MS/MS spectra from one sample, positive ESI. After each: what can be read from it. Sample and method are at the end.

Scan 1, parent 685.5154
[311.271,1] (C23H35+)
[329.281,1] (C23H37O+)
[339.290,1] (C21H39O3+)
[667.568,1]
[685.517,100] (C39H74O7P+ precursor)
Result: A weak lead: PA O-36:3, C39H73O7P, [M+H]+. RT 497 s.

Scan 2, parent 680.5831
[265.251,4] (C18H33O+)
[381.301,87] (C23H41O4+)
[409.333,7] (C25H45O4+)
[551.334,5]
[603.535,26] (C39H71O4+ (C2H7NO2 lost))
[607.393,5]
[663.455,16]
[671.562,10]
[671.610,4]
[680.584,100] (C41H78NO6+ precursor)
Result: Ion formula probably C41H78NO6+. RT 510 s.

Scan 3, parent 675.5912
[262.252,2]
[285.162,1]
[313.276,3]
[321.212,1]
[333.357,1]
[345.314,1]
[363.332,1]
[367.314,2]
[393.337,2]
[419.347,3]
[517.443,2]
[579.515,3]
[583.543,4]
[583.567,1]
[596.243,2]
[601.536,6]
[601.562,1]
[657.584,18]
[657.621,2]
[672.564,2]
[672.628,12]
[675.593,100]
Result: Ion formula probably C43H79O5+. RT 519 s.

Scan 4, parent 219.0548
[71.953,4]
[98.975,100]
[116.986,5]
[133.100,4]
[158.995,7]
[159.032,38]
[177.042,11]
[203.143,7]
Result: Reads as metal adduct ion. RT 521 s.

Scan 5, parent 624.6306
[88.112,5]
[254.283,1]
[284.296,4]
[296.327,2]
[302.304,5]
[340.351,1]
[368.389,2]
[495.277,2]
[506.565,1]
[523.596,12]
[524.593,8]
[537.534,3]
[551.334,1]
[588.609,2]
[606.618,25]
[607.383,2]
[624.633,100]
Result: Mass differences fit H2O to 606.618. Fragments with one fitting formula: 88.112 C5H14N+. RT 522 s.

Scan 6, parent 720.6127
[184.072,4] (C9H12O4+•)
[245.224,2] (C18H29+)
[291.263,2]
[395.314,17] (C24H43O4+)
[396.355,3]
[419.314,2] (C26H43O4+)
[421.332,17] (C26H45O4+)
[423.347,15] (C26H47O4+)
[433.264,2]
[449.361,1] (C28H49O4+)
[451.389,2]
[579.534,29] (C37H71O4+)
[601.518,6] (C39H69O4+)
[601.548,2]
[603.532,2] (C39H71O4+)
[629.551,14]
[660.493,3]
[685.606,2]
[685.623,1]
[702.681,6]
[703.629,1]
[720.612,100] (C44H82NO6+ precursor)
Result: Ion formula probably C44H82NO6+. RT 532 s.

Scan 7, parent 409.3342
[55.054,1] (C4H7+)
[67.061,1]
[71.048,4] (C4H7O+)
[81.069,1] (C6H9+)
[83.087,2]
[95.085,2] (C7H11+)
[97.102,2] (C7H13+)
[107.088,1]
[109.101,2] (C8H13+)
[121.100,1] (C9H13+)
[135.117,3] (C10H15+)
[163.145,1]
[265.255,2]
[349.172,3]
[409.331,100] (C25H45O4+ precursor)
Result: Ion formula probably C25H45O4+. RT 537 s.

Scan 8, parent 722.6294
[265.254,4] (C18H33O+)
[395.314,13] (C24H43O4+)
[397.275,5]
[398.279,5]
[423.348,64] (C26H47O4+)
[603.534,32] (C39H71O4+)
[631.563,10] (C41H75O4+ (C3H9NO2 lost))
[705.603,4] (C44H81O6+ (NH3 lost))
[722.628,100] (C44H84NO6+ precursor)
Result: C44H84NO6+; most likely C44H80O6 as [M+NH4]+. No structure assigned. RT 548 s.

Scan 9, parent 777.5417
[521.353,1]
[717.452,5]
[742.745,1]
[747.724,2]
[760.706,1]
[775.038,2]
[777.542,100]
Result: Ion formula probably C47H78KO6+. Another ion of the same compound would help confirm this. RT 548 s.

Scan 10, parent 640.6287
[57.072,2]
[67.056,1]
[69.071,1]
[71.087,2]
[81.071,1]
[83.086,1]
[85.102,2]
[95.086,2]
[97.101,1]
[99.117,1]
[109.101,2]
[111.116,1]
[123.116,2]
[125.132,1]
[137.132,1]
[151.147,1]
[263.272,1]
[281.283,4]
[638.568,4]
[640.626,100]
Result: Fragments with one fitting formula: 151.147 C11H19+, 137.132 C10H17+, 125.132 C9H17+, 123.116 C9H15+, 111.116 C8H15+, 109.101 C8H13+, 99.117 C7H15+, 97.101 C7H13+, 95.086 C7H11+, 85.102 C6H13+, 83.086 C6H11+, 81.071 C6H9+. RT 553 s.

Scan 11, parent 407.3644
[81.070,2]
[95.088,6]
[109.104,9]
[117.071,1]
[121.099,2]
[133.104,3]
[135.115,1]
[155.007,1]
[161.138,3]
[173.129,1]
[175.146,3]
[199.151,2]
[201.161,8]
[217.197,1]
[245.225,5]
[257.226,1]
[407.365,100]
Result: Fragments with one fitting formula: 161.138 C6H17N4O+, 81.070 C6H9+. RT 554 s.

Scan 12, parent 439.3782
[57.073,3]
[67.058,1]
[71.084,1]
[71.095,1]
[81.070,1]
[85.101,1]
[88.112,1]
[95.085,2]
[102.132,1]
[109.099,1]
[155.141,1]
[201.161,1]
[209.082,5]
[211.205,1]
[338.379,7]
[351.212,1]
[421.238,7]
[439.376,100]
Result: Fragments with one fitting formula: 95.085 C7H11+, 88.112 C5H14N+, 85.101 C6H13+, 81.070 C6H9+, 71.084 C5H11+. RT 567 s.

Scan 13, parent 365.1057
[93.068,1]
[95.084,1] (C7H11+)
[119.087,1]
[121.026,1] (C5H6NaO2+)
[121.099,2]
[135.116,1] (C10H15+)
[143.081,1]
[147.115,2]
[149.022,6] (C8H5O3+)
[149.131,1]
[159.119,2]
[161.131,2]
[173.134,1]
[177.163,1]
[185.040,6] (C6H10NaO5+)
[187.147,1]
[203.051,17] (C6H12NaO6+)
[211.144,2]
[213.167,2]
[227.173,1]
[229.194,1]
[239.178,1]
[253.195,2]
[255.210,4]
[269.222,1]
[283.246,1]
[309.256,1]
[365.105,100] (C12H22NaO11+ precursor)
Result: Ion formula probably C12H22NaO11+. RT 570 s.

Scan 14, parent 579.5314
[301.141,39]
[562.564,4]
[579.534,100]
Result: Ranked ion formulas (unconfirmed): C37H71O4+ (52% of fragment height). RT 570 s.

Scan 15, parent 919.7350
[601.520,3] (C39H69O4+)
[602.524,6]
[603.536,2] (C39H71O4+)
[604.538,3]
[620.532,1]
[637.481,1]
[859.601,1]
[866.772,1]
[884.779,12]
[901.802,1]
[919.738,100] (C57H100NaO7+ precursor)
Result: The ion is C57H100NaO7+. Class: Glycerolipids. Another ion of the same compound would help confirm this. RT 572 s.

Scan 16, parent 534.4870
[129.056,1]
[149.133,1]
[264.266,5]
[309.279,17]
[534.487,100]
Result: Ranked ion formulas (unconfirmed): C34H64NO3+ (92% of fragment height). The first would be C34H63NO3 as [M+H]+. Assuming C34H64NO3+: main product ions: 309.279 C20H37O2+, 264.266 C18H34N+, 149.133 C11H17+. RT 577 s.

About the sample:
Organism: Homo sapiens
Run details: genotype: non-target control; dose: 200 uM; method: QTOF positive mode; time: 24 h; material: cells; treatment: oleic acid; strain: Huh7 Lok cell line; medium: delipidated serum DMEM
Title: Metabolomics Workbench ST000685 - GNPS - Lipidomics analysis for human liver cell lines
